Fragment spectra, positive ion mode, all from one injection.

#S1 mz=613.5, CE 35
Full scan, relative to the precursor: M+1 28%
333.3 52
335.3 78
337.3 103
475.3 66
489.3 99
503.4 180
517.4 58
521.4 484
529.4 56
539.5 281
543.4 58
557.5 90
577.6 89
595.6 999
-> Best ion formula, uncertain: C39H65O5+. This spectrum alone may not be enough to confirm it. Observed at 2745 s.

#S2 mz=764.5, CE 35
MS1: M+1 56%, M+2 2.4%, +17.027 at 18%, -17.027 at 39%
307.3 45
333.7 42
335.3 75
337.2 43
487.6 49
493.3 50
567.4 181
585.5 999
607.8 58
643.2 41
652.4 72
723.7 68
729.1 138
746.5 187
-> Best ion formula, uncertain: C43H75NO8P+. This spectrum alone may not be enough to confirm it. Confidence 0.64. Observed at 3009 s.

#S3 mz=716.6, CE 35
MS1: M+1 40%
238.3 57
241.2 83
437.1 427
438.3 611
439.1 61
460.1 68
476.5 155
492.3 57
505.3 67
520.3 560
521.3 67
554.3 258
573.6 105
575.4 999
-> Best ion formula, uncertain: C40H78NO9+. This spectrum alone may not be enough to confirm it. Observed at 2940 s.

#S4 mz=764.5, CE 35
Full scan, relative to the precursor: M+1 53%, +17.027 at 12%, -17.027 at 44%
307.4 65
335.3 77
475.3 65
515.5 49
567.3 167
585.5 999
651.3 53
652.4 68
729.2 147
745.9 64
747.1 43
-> Best ion formula, uncertain: C43H75NO8P+. This spectrum alone may not be enough to confirm it. Confidence 0.65. Observed at 2997 s.

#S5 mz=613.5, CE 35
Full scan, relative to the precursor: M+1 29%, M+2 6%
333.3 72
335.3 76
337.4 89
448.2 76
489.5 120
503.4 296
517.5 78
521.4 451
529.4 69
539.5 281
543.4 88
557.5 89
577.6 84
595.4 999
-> Best ion formula, uncertain: C39H65O5+. This spectrum alone may not be enough to confirm it. Observed at 2744 s.

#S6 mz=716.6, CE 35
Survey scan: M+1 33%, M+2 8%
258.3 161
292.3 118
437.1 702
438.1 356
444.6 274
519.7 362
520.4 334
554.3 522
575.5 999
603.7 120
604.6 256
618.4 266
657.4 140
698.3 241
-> Best ion formula, uncertain: C40H78NO9+. This spectrum alone may not be enough to confirm it. Observed at 2931 s.

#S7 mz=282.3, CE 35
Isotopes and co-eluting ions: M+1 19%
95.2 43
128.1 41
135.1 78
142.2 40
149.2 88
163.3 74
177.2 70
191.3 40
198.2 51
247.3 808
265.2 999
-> Best ion formula, uncertain: C18H36NO+. This spectrum alone may not be enough to confirm it. Observed at 3263 s.

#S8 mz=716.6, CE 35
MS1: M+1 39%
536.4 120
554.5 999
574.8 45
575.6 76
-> Best ion formula, uncertain: C40H78NO9+. This spectrum alone may not be enough to confirm it. Confidence 0.73. Observed at 2900 s.

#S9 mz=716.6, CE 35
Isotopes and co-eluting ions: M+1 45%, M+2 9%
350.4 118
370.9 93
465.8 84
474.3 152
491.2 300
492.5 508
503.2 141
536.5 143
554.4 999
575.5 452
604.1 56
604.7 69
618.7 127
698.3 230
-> Best ion formula, uncertain: C40H78NO9+. This spectrum alone may not be enough to confirm it. Confidence 0.64. Observed at 2897 s.

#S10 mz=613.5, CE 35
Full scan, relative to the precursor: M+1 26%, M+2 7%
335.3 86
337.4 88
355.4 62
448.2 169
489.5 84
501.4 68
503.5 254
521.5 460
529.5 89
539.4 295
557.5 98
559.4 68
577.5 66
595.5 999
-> Best ion formula, uncertain: C39H65O5+. This spectrum alone may not be enough to confirm it. Observed at 2757 s.

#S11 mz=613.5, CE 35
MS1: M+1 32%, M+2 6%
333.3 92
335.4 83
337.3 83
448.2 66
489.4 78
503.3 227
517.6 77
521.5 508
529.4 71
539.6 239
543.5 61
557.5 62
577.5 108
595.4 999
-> Best ion formula, uncertain: C39H65O5+. This spectrum alone may not be enough to confirm it. Observed at 2740 s.

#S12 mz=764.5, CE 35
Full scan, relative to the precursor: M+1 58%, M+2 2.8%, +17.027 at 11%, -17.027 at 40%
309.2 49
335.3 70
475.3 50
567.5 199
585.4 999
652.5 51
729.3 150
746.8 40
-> Best ion formula, uncertain: C43H75NO8P+. This spectrum alone may not be enough to confirm it. Confidence 0.65. Observed at 3001 s.

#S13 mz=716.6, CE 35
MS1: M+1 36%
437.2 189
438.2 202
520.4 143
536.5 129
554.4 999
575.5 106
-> Best ion formula, uncertain: C40H78NO9+. This spectrum alone may not be enough to confirm it. Confidence 0.69. Observed at 2918 s.

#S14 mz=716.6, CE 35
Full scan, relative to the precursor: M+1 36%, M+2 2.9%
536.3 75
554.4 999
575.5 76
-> Best ion formula, uncertain: C40H78NO9+. This spectrum alone may not be enough to confirm it. Observed at 2910 s.

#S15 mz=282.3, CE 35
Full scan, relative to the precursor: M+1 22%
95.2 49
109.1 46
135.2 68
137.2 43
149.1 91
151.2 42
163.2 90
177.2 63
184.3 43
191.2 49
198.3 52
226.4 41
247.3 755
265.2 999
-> Best ion formula, uncertain: C18H36NO+. This spectrum alone may not be enough to confirm it. Observed at 3277 s.

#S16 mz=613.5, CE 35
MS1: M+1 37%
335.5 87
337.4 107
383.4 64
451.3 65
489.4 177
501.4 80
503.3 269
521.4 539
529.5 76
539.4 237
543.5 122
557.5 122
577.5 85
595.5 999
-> Best ion formula, uncertain: C39H65O5+. This spectrum alone may not be enough to confirm it. Confidence 0.75. Observed at 2738 s.

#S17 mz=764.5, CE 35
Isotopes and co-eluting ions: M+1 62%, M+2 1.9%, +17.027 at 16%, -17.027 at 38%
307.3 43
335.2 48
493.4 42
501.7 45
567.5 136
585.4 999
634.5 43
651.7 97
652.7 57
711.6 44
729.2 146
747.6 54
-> Best ion formula, uncertain: C43H75NO8P+. This spectrum alone may not be enough to confirm it. Confidence 0.67. Observed at 3007 s.

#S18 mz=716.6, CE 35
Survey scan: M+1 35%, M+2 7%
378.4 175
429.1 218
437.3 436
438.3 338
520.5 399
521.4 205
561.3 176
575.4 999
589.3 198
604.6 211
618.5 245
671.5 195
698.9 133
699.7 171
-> Best ion formula, uncertain: C40H78NO9+. This spectrum alone may not be enough to confirm it. Confidence 0.68. Observed at 2941 s.

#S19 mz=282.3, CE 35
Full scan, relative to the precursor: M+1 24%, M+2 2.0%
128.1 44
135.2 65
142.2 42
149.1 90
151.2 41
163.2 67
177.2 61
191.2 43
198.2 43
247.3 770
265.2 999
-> Best ion formula, uncertain: C18H36NO+. This spectrum alone may not be enough to confirm it. Observed at 3269 s.

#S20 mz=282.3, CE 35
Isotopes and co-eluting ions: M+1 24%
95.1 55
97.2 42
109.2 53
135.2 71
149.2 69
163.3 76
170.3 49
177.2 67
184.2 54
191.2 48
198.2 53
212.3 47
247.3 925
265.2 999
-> Best ion formula, uncertain: C18H36NO+. This spectrum alone may not be enough to confirm it. Observed at 3264 s.

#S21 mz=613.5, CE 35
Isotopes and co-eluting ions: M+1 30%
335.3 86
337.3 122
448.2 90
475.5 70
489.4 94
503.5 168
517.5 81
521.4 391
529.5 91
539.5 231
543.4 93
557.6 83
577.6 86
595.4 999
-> Best ion formula, uncertain: C39H65O5+. This spectrum alone may not be enough to confirm it. Observed at 2742 s.

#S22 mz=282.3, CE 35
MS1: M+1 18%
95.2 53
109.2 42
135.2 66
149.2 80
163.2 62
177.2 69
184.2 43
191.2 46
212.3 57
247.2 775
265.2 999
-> Best ion formula, uncertain: C18H36NO+. This spectrum alone may not be enough to confirm it. Observed at 3276 s.

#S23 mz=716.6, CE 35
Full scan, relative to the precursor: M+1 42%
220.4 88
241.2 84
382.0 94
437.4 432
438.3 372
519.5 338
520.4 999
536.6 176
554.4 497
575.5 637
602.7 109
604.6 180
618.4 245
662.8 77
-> Best ion formula, uncertain: C40H78NO9+. This spectrum alone may not be enough to confirm it. Confidence 0.68. Observed at 2935 s.

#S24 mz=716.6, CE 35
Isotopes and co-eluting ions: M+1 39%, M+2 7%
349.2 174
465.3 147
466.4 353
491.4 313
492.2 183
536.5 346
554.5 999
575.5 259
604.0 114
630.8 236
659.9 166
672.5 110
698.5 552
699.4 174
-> Best ion formula, uncertain: C40H78NO9+. This spectrum alone may not be enough to confirm it. Observed at 2901 s.

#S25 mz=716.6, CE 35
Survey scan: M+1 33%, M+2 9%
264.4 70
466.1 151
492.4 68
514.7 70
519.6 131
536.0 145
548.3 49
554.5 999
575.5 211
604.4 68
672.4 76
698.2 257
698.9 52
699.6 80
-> Best ion formula, uncertain: C40H78NO9+. This spectrum alone may not be enough to confirm it. Observed at 2903 s.

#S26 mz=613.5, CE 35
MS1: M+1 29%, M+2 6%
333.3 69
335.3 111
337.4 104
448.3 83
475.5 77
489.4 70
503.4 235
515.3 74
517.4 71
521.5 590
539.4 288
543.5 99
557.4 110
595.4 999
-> Best ion formula, uncertain: C39H65O5+. This spectrum alone may not be enough to confirm it. Observed at 2737 s.

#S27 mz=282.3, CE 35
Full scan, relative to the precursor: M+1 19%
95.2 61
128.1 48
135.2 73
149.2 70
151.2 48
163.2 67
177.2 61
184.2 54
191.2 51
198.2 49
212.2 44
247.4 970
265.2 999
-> Best ion formula, uncertain: C18H36NO+. This spectrum alone may not be enough to confirm it. Observed at 3266 s.

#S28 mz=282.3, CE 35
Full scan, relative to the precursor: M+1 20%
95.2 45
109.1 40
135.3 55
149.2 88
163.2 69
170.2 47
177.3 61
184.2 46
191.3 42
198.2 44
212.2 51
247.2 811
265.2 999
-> Best ion formula, uncertain: C18H36NO+. This spectrum alone may not be enough to confirm it. Observed at 3272 s.

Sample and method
Study organism: Brassica oleracea var. capitata
Acquired on: LTQ-FT (Thermo Fisher Scientific)
Run details: tissue: leaf; treatment: 0t compost; organism: Brassica oleracea var. capitata; cultivar: YR Seisyun
Title: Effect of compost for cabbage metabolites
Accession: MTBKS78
